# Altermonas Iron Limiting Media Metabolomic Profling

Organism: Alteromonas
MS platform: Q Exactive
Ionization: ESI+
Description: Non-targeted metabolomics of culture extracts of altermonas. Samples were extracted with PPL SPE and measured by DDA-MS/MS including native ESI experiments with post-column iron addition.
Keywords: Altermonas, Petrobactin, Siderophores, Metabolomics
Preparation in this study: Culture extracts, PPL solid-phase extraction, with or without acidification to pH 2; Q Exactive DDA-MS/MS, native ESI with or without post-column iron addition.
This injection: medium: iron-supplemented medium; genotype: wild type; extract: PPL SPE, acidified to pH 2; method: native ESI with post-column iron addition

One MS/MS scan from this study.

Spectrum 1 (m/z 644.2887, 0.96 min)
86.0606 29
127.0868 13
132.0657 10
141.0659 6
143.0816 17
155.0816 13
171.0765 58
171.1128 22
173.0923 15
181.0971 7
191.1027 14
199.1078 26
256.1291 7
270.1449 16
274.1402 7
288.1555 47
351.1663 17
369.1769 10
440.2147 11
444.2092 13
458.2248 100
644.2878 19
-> Best ion formula, uncertain: C26H42N7O12+. Another ion of the same compound would help confirm this. (p = 0.62).
Peak assignments: 644.2878: C26H42N7O12+ (precursor); 288.1555: C12H22N3O5+; 270.1449: C12H20N3O4+; 256.1291: C11H18N3O4+; 199.1078: C9H15N2O3+; 191.1027: C7H15N2O4+; 181.0971: C9H13N2O2+; 173.0923: C7H13N2O3+; 171.1128: C8H15N2O2+; 171.0765: C7H11N2O3+; 155.0816: C7H11N2O2+; 143.0816: C6H11N2O2+; 141.0659: C6H9N2O2+; 132.0657: C5H10NO3+; 127.0868: C6H11N2O+; 86.0606: C4H8NO+
